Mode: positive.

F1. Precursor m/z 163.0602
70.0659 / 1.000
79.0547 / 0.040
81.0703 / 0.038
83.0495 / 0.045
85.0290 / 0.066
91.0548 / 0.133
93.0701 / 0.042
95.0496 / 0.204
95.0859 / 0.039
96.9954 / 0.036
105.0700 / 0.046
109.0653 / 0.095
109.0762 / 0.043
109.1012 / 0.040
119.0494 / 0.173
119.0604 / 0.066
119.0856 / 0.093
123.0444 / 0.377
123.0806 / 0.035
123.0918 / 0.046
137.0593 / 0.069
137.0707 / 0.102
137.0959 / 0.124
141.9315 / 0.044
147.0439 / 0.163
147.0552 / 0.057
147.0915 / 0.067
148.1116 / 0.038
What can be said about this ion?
Small ions: 119.0604 C7H7N2+, 109.0653 C7H9O+, 95.0496 C6H7O+. Formula: undetermined. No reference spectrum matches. Retention 286 s.

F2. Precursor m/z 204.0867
70.0658 / 0.094 C4H8N+
73.0291 / 0.104 C3H5O2+
74.0607 / 0.088 C3H8NO+
83.0690 / 0.068
84.0450 / 0.247 C4H6NO+
85.0290 / 0.091 C4H5O2+
86.0606 / 0.477 C4H8NO+
88.0399 / 0.133 C3H6NO2+
96.0449 / 0.156 C5H6NO+
97.0288 / 0.126 C5H5O2+
98.0606 / 0.200 C5H8NO+
99.0444 / 0.070 C5H7O2+
101.0237 / 0.105 C4H5O3+
114.0553 / 1.000 C5H8NO2+ (loss of C3H6O3)
115.0393 / 0.157 C5H7O3+ (loss of C3H7NO2)
116.0709 / 0.219 C5H10NO2+ (loss of C3H4O3)
117.0743 / 0.220
124.0759 / 0.096 C7H10NO+ (loss of CH4O4)
126.0551 / 0.296 C6H8NO2+ (loss of C2H6O3)
132.0656 / 0.190 C5H10NO3+ (loss of C3H4O2)
138.0551 / 0.541 C7H8NO2+ (loss of CH6O3)
140.0706 / 0.220 C7H10NO2+ (loss of CH2O2 + H2O)
144.0656 / 0.507 C6H10NO3+ (loss of C2H4O2)
160.0970 / 0.092 C7H14NO3+ (loss of CO2)
162.0761 / 0.072 C6H12NO4+ (loss of C2H2O)
168.0655 / 0.215 C8H10NO3+ (loss of 2 H2O)
186.0765 / 0.297 C8H12NO4+ (loss of H2O)
204.0865 / 0.290 precursor
Annotation?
Ion C8H14NO5+, likely [M+H]+ of C8H13NO5; structure open. (p = 0.86). Retention 288 s.

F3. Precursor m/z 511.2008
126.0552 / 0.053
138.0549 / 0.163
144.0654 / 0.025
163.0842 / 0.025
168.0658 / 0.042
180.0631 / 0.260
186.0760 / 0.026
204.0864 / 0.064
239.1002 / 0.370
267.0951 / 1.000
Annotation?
Small ions: 138.0549 C7H8NO2+, 126.0552 C6H8NO2+. Formula: undetermined. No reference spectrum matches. Retention 289 s.

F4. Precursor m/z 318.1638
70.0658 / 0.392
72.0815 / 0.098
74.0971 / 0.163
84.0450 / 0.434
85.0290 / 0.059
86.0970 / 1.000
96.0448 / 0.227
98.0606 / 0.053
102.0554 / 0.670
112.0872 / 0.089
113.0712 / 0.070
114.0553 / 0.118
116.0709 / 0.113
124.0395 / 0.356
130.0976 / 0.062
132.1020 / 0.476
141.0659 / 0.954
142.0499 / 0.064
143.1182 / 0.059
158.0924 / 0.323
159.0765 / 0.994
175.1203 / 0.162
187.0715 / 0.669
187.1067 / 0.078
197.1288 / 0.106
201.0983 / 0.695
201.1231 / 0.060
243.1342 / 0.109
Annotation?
Small ions: 143.1182 C7H15N2O+, 132.1020 C6H14NO2+, 130.0976 C5H12N3O+, 116.0709 C5H10NO2+, 114.0553 C5H8NO2+, 113.0712 C5H9N2O+, 112.0872 C5H10N3+, 102.0554 C4H8NO2+, 98.0606 C5H8NO+, 96.0448 C5H6NO+, 86.0970 C5H12N+, 85.0290 C4H5O2+. Often a marker: 86.0970 (leucine or isoleucine immonium); isomers are possible. Formula: undetermined. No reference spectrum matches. Retention 289 s.

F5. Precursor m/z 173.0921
70.0659 / 1.000 C4H8N+
72.0814 / 0.032
81.0705 / 0.029
84.0449 / 0.060 C4H6NO+ (loss of C3H7NO2)
84.0813 / 0.029
86.0970 / 0.081 C5H12N+ (loss of C2HNO3)
90.9038 / 0.076
97.0652 / 0.028
98.9845 / 0.053
111.0442 / 0.032
112.0762 / 0.032
113.0714 / 0.031
114.0190 / 0.098 C4H4NO3+ (loss of C3H9N)
114.0553 / 0.105 C5H8NO2+ (loss of C2H5NO)
114.0915 / 0.034
116.0710 / 0.173 C5H10NO2+ (loss of C2H3NO)
123.0445 / 0.032
127.0504 / 0.038
127.0586 / 0.029
127.0770 / 0.066
127.0855 / 0.064
128.1073 / 0.051
130.0500 / 0.031
141.0546 / 0.083
149.9406 / 0.145
155.0702 / 0.033
156.0657 / 0.036
173.0922 / 0.227 precursor
What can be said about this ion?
Ion C7H13N2O3+, likely [M+H]+ of C7H12N2O3; structure open. (p = 0.81). Retention 290 s.

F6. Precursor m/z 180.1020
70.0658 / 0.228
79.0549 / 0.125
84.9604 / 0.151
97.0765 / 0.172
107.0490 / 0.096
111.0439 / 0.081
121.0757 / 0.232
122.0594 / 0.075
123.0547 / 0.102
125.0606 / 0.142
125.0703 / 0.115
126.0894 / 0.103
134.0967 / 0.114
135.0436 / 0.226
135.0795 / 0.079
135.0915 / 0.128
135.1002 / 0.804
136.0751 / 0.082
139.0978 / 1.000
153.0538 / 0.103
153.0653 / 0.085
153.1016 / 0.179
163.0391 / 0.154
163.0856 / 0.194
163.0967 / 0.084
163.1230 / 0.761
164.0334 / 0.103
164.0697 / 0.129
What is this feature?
Ion C10H14NO2+, likely [M+H]+ of C10H13NO2; structure open. Much of the strong signal is not assigned to this ion. Retention 291 s.

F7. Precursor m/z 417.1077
70.0659 / 0.167 C4H8N+
72.0814 / 0.049 C4H10N+
86.0971 / 0.059 C5H12N+
97.0765 / 0.464 C5H9N2+
98.0604 / 0.060 C5H8NO+
108.0686 / 0.129 C6H8N2+•
112.0396 / 0.062 C5H6NO2+
126.0376 / 0.093 C6H8NS+
128.0707 / 0.096 C6H10NO2+
139.0323 / 0.097 C6H7N2S+
141.0483 / 0.110 C6H9N2S+
143.0816 / 1.000 C6H11N2O2+
152.0168 / 0.135 C7H6NOS+
153.0484 / 0.050 C7H9N2S+
156.0117 / 0.062 C6H6NO2S+
167.0272 / 0.097 C7H7N2OS+
170.0273 / 0.044 C7H8NO2S+
171.0763 / 0.093 C7H11N2O3+
185.0382 / 0.313
188.0911 / 0.088 C8H14NO4+
196.0067 / 0.061 C8H6NO3S+
199.0538 / 0.147 C8H11N2O2S+
201.0694 / 0.053 C8H13N2O2S+
203.1025 / 0.064 C8H15N2O4+
213.0872 / 0.041 C9H13N2O4+
218.1049 / 0.042
251.0847 / 0.044 C12H15N2O2S+
312.1015 / 0.211 C13H18N3O4S+
Identity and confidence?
Tentatively O-Carbamoyl-deacetylcephalosporin C, NC(=O)OCC1=C(C(=O)O)N2C(=O)C(NC(=O)CCCC(N)C(=O)O)C2SC1 or a related isomer (C15H20N4O8S, [M+H]+). (p = 0.52). Retention 291 s.
Structure candidates for C15H20N4O8S [M+H]+, most likely first: O-Carbamoyl-deacetylcephalosporin C, NC(=O)OCC1=C(C(=O)O)N2C(=O)C(NC(=O)CCCC(N)C(=O)O)C2SC1: 0.46 | other: 0.54

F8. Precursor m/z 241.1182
70.0658 / 0.154 C4H8N+
72.0451 / 0.072 C3H6NO+
72.0815 / 0.102 C4H10N+
81.0455 / 0.107 C4H5N2+
84.0450 / 0.268 C4H6NO+
84.0814 / 0.332 C5H10N+
86.0970 / 1.000 C5H12N+
88.0764 / 0.071 C4H10NO+
98.0606 / 0.073 C5H8NO+
102.0556 / 0.101 C4H8NO2+
112.0763 / 0.052 C6H10NO+
114.0554 / 0.126 C5H8NO2+
116.0709 / 0.057 C5H10NO2+
120.0450 / 0.082 C7H6NO+
126.1280 / 0.068 C8H16N+
128.0704 / 0.107 C6H10NO2+
130.0499 / 0.059 C5H8NO3+
130.0864 / 0.067 C6H12NO2+
132.1021 / 0.070 C6H14NO2+
138.0554 / 0.062 C7H8NO2+
181.1337 / 0.078
183.1131 / 0.070 C9H15N2O2+ (loss of C2H2O2)
197.1284 / 0.120 C10H17N2O2+ (loss of CO2)
215.0703 / 0.061
215.1389 / 0.144
225.1240 / 0.152
225.1583 / 0.108
226.1633 / 0.180
Best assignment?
Best ion formula, uncertain: C11H17N2O4+. (p = 0.56). Retention 292 s.

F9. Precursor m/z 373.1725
70.0658 / 0.819 C4H8N+
72.0814 / 0.096 C4H10N+
74.0608 / 0.128 C3H8NO+
75.0559 / 0.266 C2H7N2O+
84.0450 / 0.073 C4H6NO+
84.0814 / 0.134 C5H10N+
86.0606 / 0.895 C4H8NO+
86.0970 / 0.176 C5H12N+
97.0764 / 0.044 C5H9N2+
100.0766 / 0.056 C5H10NO+
110.0603 / 0.066 C6H8NO+
116.0712 / 0.141 C5H10NO2+
127.0867 / 0.121 C6H11N2O+
128.0707 / 0.641 C6H10NO2+
129.1026 / 0.069 C6H13N2O+
143.0815 / 0.064 C6H11N2O2+
144.0660 / 0.116 C6H10NO3+
145.0972 / 0.248 C6H13N2O2+
147.1128 / 0.057 C6H15N2O2+
155.0818 / 0.115 C7H11N2O2+
167.0821 / 0.070 C8H11N2O2+
172.0603 / 0.127 C7H10NO4+
173.0930 / 0.060 C7H13N2O3+
184.1082 / 0.341 C8H14N3O2+
202.1186 / 1.000 C8H16N3O3+
211.0717 / 0.091 C9H11N2O4+
215.1394 / 0.423 C10H19N2O3+
355.1575 / 0.144
What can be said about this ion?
Best ion formula, uncertain: C15H25N4O7+. (p = 0.59). Retention 295 s.

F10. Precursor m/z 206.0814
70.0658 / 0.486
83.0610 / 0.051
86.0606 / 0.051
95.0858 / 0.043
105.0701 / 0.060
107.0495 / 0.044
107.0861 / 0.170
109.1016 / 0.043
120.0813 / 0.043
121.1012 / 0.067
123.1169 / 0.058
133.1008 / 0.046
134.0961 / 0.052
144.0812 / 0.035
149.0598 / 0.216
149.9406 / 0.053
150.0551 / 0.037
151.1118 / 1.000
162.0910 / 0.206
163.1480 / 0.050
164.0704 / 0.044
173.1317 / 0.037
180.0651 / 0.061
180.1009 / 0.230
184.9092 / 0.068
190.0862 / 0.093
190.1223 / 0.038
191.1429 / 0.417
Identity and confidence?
Best ion formula, uncertain: C11H12NO3+. Much of the strong signal is not assigned to this ion. Retention 295 s.

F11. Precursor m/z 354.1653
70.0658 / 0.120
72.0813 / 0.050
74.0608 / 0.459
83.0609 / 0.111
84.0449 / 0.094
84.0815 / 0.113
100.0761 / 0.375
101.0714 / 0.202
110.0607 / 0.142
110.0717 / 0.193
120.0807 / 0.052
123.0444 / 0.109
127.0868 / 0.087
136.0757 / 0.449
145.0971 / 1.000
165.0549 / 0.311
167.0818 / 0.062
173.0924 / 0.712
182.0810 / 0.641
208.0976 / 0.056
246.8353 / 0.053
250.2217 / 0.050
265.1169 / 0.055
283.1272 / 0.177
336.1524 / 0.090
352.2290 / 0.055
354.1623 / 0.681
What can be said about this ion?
Formula candidates: C16H24N3O6+ (74% of fragment height). Top candidate: [M+H]+ of C16H23N3O6. Under C16H24N3O6+: peaks explained: 208.0976 C11H14NO3+, 182.0810 C9H12NO3+, 173.0924 C7H13N2O3+, 167.0818 C8H11N2O2+, 165.0549 C9H9O3+, 145.0971 C6H13N2O2+, 136.0757 C8H10NO+, 127.0868 C6H11N2O+, 123.0444 C7H7O2+, 120.0807 C8H10N+, 110.0717 C5H8N3+, 110.0607 C6H8NO+, 101.0714 C4H9N2O+, 100.0761 C5H10NO+, 84.0815 C5H10N+, 84.0449 C4H6NO+, 83.0609 C4H7N2+, 74.0608 C3H8NO+, 72.0813 C4H10N+, 70.0658 C4H8N+. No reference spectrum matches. Retention 296 s.

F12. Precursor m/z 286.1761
70.0658 / 1.000 C4H8N+
72.0815 / 0.221 C4H10N+
84.0814 / 0.263 C5H10N+
86.0608 / 0.316 C4H8NO+
86.0970 / 0.655 C5H12N+
95.0863 / 0.101 C7H11+
98.0604 / 0.088 C5H8NO+
108.0813 / 0.093 C7H10N+
112.0761 / 0.105 C6H10NO+
112.0872 / 0.107 C5H10N3+
116.0710 / 0.302 C5H10NO2+
123.0807 / 0.103 C8H11O+
128.1073 / 0.121 C7H14NO+
130.0863 / 0.116 C6H12NO2+
156.1134 / 0.125 C7H14N3O+
158.0927 / 0.163 C6H12N3O2+
158.1176 / 0.142 C8H16NO2+
159.0918 / 0.104 C10H11N2+
175.0426 / 0.135
175.1191 / 0.770
187.1081 / 0.116 C8H15N2O3+ (loss of C5H9NO)
222.1489 / 0.121
224.1035 / 0.107 C10H14N3O3+ (loss of C3H10O)
224.1647 / 0.133
234.1492 / 0.158
252.1595 / 0.996
270.1701 / 0.620
271.1767 / 0.154
Annotation?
Best ion formula, uncertain: C13H24N3O4+. (p = 0.63). Retention 296 s.

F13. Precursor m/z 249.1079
70.0658 / 0.375 C4H8N+
72.0815 / 0.172 C4H10N+
74.0608 / 0.069 C3H8NO+
83.0609 / 0.088 C4H7N2+
84.0448 / 0.053 C4H6NO+
84.0813 / 0.052 C5H10N+
86.0969 / 0.061 C5H12N+
97.0294 / 0.034
98.0607 / 0.040 C5H8NO+
102.0551 / 0.038
104.0533 / 0.126
106.0491 / 0.632 C3H8NO3+
110.0717 / 0.074
116.0710 / 1.000 C5H10NO2+
117.0744 / 0.081
118.0758 / 0.046
120.0655 / 0.034
120.0810 / 0.043 C8H10N+
123.0793 / 0.032
130.0505 / 0.034
134.0599 / 0.040
134.0965 / 0.208
182.0824 / 0.032
186.0912 / 0.038
199.1082 / 0.069
203.1183 / 0.134
231.0760 / 0.073
231.1135 / 0.107
Best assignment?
Best ion formula, uncertain: C9H17N2O6+. Class: Carboxylic acids and derivatives. (p = 0.59). Retention 297 s.

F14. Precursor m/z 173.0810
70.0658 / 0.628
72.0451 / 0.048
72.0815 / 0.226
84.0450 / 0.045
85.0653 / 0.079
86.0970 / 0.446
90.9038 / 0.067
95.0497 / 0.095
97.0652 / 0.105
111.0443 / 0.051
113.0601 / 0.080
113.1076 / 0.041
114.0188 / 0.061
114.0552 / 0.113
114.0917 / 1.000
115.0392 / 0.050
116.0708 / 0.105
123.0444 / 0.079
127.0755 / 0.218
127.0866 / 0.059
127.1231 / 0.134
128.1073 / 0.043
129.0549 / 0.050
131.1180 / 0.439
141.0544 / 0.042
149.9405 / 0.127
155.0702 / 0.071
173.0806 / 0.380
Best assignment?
Mass differences fit CH2O2 to 127.0755. Small ions: 155.0702 C8H11O3+, 127.0866 C6H11N2O+, 127.0755 C7H11O2+, 116.0708 C5H10NO2+, 115.0392 C5H7O3+, 114.0552 C5H8NO2+, 114.0188 C4H4NO3+, 113.0601 C6H9O2+, 111.0443 C6H7O2+, 97.0652 C6H9O+, 95.0497 C6H7O+, 85.0653 C5H9O+. Formula: undetermined. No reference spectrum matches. Retention 301 s.

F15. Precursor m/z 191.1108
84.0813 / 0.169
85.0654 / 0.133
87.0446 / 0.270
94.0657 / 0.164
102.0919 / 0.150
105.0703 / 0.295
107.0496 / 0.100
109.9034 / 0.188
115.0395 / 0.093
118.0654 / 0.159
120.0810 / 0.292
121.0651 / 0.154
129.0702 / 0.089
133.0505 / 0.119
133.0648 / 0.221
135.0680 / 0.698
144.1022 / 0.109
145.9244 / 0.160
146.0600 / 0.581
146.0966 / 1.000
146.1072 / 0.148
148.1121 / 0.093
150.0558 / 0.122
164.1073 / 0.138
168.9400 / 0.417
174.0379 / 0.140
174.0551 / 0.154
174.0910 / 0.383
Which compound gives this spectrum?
Small ions: 87.0446 C4H7O2+. Formula: undetermined. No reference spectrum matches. Retention 302 s.

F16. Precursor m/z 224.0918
70.0659 / 0.248 C4H8N+
81.0339 / 0.128 C5H5O+
98.0602 / 0.098 C5H8NO+
112.0375 / 0.082
120.0807 / 0.095 C8H10N+
121.0651 / 0.264 C8H9O+
121.0838 / 0.115
124.0391 / 0.072 C6H6NO2+
125.0472 / 0.066 C6H7NO2+•
125.0706 / 0.070
135.0557 / 0.132
136.0756 / 0.098 C8H10NO+ (loss of C3H4O3)
136.1123 / 0.065 C9H14N+ (loss of C2O4)
150.0550 / 0.076 C8H8NO2+ (loss of C3H6O2)
150.0916 / 0.540 C9H12NO+ (loss of C2H2O3)
152.0565 / 0.117
160.0753 / 0.067 C10H10NO+ (loss of CH2O2 + H2O)
164.0707 / 0.454 C9H10NO2+ (loss of C2H4O2)
178.0719 / 0.364
178.0861 / 0.581 C10H12NO2+ (loss of CH2O2)
178.1223 / 0.095
196.0956 / 0.185
206.0115 / 0.111
206.0815 / 0.107 C11H12NO3+ (loss of H2O)
206.1175 / 0.164
206.1535 / 0.076
207.1131 / 0.102
224.0909 / 1.000 precursor
Annotation?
Ion C11H14NO4+, likely [M+H]+ of C11H13NO4; structure open. (p = 0.76). Retention 302 s.

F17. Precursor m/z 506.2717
70.0660 / 0.126 C4H8N+
72.0815 / 1.000 C4H10N+
84.0814 / 0.050 C5H10N+
86.0971 / 0.130 C5H12N+
129.1023 / 0.041 C6H13N2O+
130.0865 / 0.030
132.1020 / 0.116 C6H14NO2+
138.0552 / 0.057 C7H8NO2+
147.1131 / 0.044 C6H15N2O2+
168.0665 / 0.022
185.1653 / 0.077 C10H21N2O+
226.1556 / 0.024
231.1703 / 0.687 C11H23N2O3+
244.1654 / 0.105 C11H22N3O3+
276.1066 / 0.032
Annotation?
Best ion formula, uncertain: C22H40N3O10+. (p = 0.88). Retention 303 s.

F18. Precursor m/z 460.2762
70.0658 / 0.310 C4H8N+
72.0814 / 0.983 C4H10N+
82.0659 / 0.035
84.0813 / 0.042 C5H10N+
86.0969 / 0.279 C5H12N+
89.0715 / 0.033
100.0759 / 0.060 C5H10NO+
113.0709 / 0.072 C5H9N2O+
114.0549 / 0.066 C5H8NO2+
116.0709 / 0.051 C5H10NO2+
125.0710 / 0.123 C6H9N2O+
128.0705 / 0.054 C6H10NO2+
129.1022 / 0.060 C6H13N2O+
130.0503 / 0.032
132.1022 / 0.115 C6H14NO2+
147.0757 / 0.036
147.1133 / 0.039
166.0724 / 0.524 C6H8N5O+
167.0549 / 0.034
171.0765 / 1.000 C7H11N2O3+
185.1648 / 0.086 C10H21N2O+
188.1030 / 0.099 C7H14N3O3+
192.0513 / 0.049
200.1037 / 0.048 C8H14N3O3+
212.1025 / 0.035
213.0871 / 0.506 C9H13N2O4+
230.1142 / 0.179 C9H16N3O4+
231.1703 / 0.568 C11H23N2O3+
Best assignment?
Best ion formula, uncertain: C20H38N5O7+. (p = 0.60). Retention 303 s.

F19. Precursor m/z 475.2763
70.0658 / 0.162 C4H8N+
72.0815 / 1.000 C4H10N+
86.0970 / 0.113 C5H12N+
112.0760 / 0.136 C6H10NO+
114.0552 / 0.031
116.0709 / 0.066 C5H10NO2+
132.1020 / 0.104 C6H14NO2+
185.1648 / 0.052 C10H21N2O+
203.1026 / 0.053 C8H15N2O4+
227.1027 / 0.024
231.1703 / 0.597 C11H23N2O3+
245.1132 / 0.074 C10H17N2O5+
Identity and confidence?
Best ion formula, uncertain: C21H39N4O8+. (p = 0.53). Retention 303 s.

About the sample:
Organism or sample type: Streptomyces clavuligerus
Strain: ATCC 27064
Genotype: wild type
Study: Streptomyces clavuligerus Lab
